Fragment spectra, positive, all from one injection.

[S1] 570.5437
95.0857 (4); 97.1017 (3); 100.0797 (4); 109.1029 (4); 111.1260 (4); 121.1030 (4); 128.0718 (4); 137.1366 (3); 138.1701 (4); 149.1322 (4); 171.1605 (4); 175.0316 (3); 176.0675 (5); 219.2092 (3); 233.2225 (6); 254.2480 (4) <C16H32NO+>; 254.2839 (12) <C17H36N+>; 266.2839 (52) <C18H36N+>; 267.2864 (7); 268.2628 (18) <C17H34NO+>; 280.2994 (8) <C19H38N+>; 281.3024 (6); 282.3172 (4); 284.2947 (57) <C18H38NO+>; 284.8121 (5); 285.2961 (25); 298.3096 (14) <C19H40NO+>; 302.3073 (7); 326.3032 (5); 516.5159 (6) <C35H66NO+ (loss of 3 H2O)>; 534.5248 (29) <C35H68NO2+ (loss of 2 H2O)>; 535.5259 (19); 536.5311 (8); 537.5291 (4); 552.5344 (100) <C35H70NO3+ (loss of H2O)>; 553.5347 (32)
What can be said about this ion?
A weak lead: Cer 35:0;O3, C35H71NO4, [M+H]+. RT = 615 s

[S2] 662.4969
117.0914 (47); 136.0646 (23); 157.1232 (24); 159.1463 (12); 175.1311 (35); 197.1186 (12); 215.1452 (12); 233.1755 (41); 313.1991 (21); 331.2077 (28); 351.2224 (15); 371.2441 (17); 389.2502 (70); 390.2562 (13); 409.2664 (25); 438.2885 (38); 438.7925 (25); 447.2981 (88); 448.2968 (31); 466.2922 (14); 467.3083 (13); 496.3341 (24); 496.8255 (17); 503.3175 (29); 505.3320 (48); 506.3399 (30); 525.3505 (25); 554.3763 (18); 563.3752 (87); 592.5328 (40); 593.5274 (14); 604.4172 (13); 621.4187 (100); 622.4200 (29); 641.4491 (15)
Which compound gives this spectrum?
Ion formula probably C40H64N5O3+. This scan alone may not settle the call. RT = 620 s

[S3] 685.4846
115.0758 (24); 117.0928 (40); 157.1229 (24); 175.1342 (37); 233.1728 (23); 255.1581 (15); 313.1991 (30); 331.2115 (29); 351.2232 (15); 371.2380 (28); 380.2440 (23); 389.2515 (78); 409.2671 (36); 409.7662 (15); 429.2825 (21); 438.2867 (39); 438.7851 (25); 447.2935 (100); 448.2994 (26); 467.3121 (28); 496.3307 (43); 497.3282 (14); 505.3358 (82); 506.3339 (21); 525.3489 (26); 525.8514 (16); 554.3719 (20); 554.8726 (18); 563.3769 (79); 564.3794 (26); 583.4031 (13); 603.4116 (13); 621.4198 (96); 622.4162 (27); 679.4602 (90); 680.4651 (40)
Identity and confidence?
Small ions: 157.1229 C9H17O2+, 115.0758 C6H11O2+. RT = 629 s

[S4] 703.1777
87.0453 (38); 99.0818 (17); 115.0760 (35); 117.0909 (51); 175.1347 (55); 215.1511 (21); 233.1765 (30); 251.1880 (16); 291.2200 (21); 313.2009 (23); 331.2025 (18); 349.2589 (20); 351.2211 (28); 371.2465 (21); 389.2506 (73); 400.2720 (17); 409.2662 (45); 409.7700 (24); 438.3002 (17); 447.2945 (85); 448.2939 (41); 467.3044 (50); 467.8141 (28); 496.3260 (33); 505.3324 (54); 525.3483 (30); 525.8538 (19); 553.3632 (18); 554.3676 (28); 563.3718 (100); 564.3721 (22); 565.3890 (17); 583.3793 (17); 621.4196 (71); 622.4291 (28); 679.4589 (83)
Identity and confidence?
Small ions: 117.0909 C6H13O2+, 115.0760 C6H11O2+. RT = 635 s

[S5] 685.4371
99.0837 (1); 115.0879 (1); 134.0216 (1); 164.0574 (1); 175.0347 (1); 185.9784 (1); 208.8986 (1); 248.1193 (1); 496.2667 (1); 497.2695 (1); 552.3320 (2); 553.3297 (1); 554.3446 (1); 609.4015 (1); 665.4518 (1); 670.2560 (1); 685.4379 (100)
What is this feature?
Ion formula probably C42H63NaO4P+. This ion alone may not settle the call. RT = 643 s

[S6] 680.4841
120.0036 (3); 134.0181 (3); 158.9640 (5); 176.0678 (4); 209.0016 (3); 216.9275 (4); 218.9141 (3); 270.0686 (3); 277.1766 (3); 278.7679 (4); 371.2350 (3); 379.0216 (3); 383.1468 (6); 384.7478 (3); 439.2055 (27) <C26H32O4P+>; 440.2130 (5); 457.0136 (3); 495.2656 (100) <C30H40O4P+ (loss of C12H27N)>; 495.3576 (3); 496.2698 (29); 497.2848 (4); 551.3312 (73) <C34H48O4P+ (loss of C8H19N)>; 551.5068 (5); 552.3342 (21); 573.4575 (3); 607.3925 (71) <C38H56O4P+ (loss of C4H11N)>; 608.3960 (32); 609.4078 (7) <C38H58O4P+ (loss of C4H9N)>; 613.7624 (3); 641.5421 (3); 663.4620 (21); 664.4546 (17); 665.4712 (4)
Which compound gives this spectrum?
Likely Tris(2,4-di-tert-butylphenyl)phosphate, CC(C)(C)c1ccc(OP(=O)(Oc2ccc(C(C)(C)C)cc2C(C)(C)C)Oc2ccc(C(C)(C)C)cc2C(C)(C)C)c(C(C)(C)C)c1 (C42H63O4P, [M+NH4]+). RT = 644 s.
Chance of each structure for C42H63O4P [M+NH4]+: Tris(2,4-di-tert-butylphenyl)phosphate, CC(C)(C)c1ccc(OP(=O)(Oc2ccc(C(C)(C)C)cc2C(C)(C)C)Oc2ccc(C(C)(C)C)cc2C(C)(C)C)c(C(C)(C)C)c1: 79% | none of these: 21%

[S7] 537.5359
134.0177 (2); 254.2463 (2); 281.2945 (18) <C18H37N2+>; 282.2795 (100) <C18H36NO+>; 283.2831 (10); 284.2841 (2); 299.3065 (15) <C18H39N2O+>; 300.3088 (6); 310.3085 (4)
What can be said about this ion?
C34H69N2O2+; most likely C34H68N2O2 as [M+H]+. No structure assigned. This scan alone may not settle the call. RT = 671 s.
Chance of each structure for C34H68N2O2 [M+H]+: N-[2-(hexadecanoylamino)ethyl]hexadecanamide, CCCCCCCCCCCCCCCC(=O)NCCNC(=O)CCCCCCCCCCCCCCC: 45% | none of these: 55%

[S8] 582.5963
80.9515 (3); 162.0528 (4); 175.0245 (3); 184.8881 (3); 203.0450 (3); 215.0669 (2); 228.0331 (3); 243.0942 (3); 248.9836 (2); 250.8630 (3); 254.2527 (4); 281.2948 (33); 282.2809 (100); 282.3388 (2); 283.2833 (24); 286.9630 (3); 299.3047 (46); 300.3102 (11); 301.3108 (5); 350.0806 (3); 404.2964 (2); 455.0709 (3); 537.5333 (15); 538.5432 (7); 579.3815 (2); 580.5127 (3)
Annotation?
Ion formula probably C36H76N3O2+. RT = 671 s

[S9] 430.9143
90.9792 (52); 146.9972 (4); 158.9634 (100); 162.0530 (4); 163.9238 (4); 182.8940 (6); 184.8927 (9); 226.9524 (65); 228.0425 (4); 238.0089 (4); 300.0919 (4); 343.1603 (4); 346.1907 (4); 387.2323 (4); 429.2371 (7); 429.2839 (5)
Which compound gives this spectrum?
Probably not a sample metabolite as such: salt cluster ion, C6H6O12Na7+. RT = 728 s

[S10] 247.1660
83.0645 (15); 97.0855 (6); 107.0635 (9); 107.0833 (11); 108.0805 (6) <C7H10N+ (loss of C5H9N5)>; 111.0810 (8); 118.9461 (10); 124.0870 (100) <C6H10N3+ (loss of C6H9N3)>; 125.0809 (7); 127.0516 (8); 136.0836 (6); 137.0897 (10); 148.0880 (43) <C8H10N3+ (loss of C4H9N3)>; 161.1095 (6); 162.0991 (6); 164.1137 (7); 175.0938 (7); 181.0583 (6); 186.1105 (6); 186.1299 (6); 187.1310 (9); 188.0800 (9); 188.1018 (14); 189.1138 (11) <C10H13N4+ (loss of C2H6N2)>; 189.1456 (7); 192.1508 (6); 203.0809 (5); 203.2389 (7); 205.1129 (7); 216.0607 (7); 227.1570 (6); 232.0985 (6); 245.1499 (10); 247.1692 (9) <C12H19N6+ precursor>
What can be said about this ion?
The ion is C12H19N6+. This scan alone may not settle the call. RT = 728 s

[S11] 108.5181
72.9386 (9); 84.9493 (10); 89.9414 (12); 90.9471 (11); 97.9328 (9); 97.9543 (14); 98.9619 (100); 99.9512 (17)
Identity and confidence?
Reads as inorganic or metal-containing ion. RT = 733 s

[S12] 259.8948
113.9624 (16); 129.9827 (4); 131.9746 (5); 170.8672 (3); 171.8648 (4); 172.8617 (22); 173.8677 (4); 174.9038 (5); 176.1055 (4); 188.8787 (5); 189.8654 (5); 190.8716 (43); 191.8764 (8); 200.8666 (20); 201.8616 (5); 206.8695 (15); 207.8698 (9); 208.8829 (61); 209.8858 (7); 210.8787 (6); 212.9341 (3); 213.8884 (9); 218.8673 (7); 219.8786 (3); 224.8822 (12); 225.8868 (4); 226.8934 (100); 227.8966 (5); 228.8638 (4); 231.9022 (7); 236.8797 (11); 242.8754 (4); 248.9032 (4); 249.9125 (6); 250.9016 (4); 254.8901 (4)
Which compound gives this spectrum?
Reads as inorganic or metal-containing ion. RT = 735 s

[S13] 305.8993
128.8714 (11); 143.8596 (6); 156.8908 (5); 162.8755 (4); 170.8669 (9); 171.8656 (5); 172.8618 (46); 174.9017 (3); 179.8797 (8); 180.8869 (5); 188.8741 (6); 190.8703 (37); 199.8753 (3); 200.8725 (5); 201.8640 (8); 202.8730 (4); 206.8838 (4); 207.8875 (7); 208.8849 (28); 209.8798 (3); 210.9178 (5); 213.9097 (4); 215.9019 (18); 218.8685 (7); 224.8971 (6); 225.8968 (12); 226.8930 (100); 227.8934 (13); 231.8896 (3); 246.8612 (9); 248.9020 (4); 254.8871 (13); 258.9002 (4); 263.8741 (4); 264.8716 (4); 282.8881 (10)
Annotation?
Reads as inorganic or metal-containing ion. RT = 738 s

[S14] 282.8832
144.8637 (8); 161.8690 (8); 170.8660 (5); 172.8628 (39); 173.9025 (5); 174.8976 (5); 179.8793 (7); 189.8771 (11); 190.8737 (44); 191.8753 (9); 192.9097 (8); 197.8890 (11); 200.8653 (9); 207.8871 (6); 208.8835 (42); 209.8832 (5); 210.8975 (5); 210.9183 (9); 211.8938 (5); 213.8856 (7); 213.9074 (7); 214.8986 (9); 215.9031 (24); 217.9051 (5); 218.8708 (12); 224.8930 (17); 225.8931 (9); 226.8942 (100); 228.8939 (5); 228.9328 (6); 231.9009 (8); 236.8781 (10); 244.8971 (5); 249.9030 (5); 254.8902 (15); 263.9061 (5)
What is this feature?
Reads as inorganic or metal-containing ion. RT = 743 s

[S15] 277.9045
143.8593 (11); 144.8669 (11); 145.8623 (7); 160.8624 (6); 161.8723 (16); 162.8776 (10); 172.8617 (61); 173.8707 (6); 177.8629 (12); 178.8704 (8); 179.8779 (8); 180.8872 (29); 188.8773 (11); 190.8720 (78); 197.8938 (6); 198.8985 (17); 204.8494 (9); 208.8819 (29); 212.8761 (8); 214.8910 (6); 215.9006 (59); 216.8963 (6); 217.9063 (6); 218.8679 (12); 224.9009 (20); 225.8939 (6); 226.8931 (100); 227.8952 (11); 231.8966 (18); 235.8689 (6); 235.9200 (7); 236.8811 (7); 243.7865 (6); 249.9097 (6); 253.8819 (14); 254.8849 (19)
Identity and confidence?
Reads as inorganic or metal-containing ion. RT = 743 s

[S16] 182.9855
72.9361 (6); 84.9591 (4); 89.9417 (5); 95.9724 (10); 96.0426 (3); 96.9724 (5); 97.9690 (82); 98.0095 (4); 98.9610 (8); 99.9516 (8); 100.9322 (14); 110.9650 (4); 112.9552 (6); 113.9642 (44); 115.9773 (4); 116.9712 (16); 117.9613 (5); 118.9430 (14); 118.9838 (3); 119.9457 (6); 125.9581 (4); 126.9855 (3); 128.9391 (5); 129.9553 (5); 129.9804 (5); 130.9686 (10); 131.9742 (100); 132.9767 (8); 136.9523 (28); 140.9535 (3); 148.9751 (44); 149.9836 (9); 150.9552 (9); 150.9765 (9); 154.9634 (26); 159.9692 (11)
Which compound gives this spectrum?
Reads as inorganic or metal-containing ion. RT = 746 s

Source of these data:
Organism: Mus musculus
Instrument: impact
Material: caecum tissue
Health: healthy
Method: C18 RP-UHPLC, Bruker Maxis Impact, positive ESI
Extract: methanol-water (1:1)
Title: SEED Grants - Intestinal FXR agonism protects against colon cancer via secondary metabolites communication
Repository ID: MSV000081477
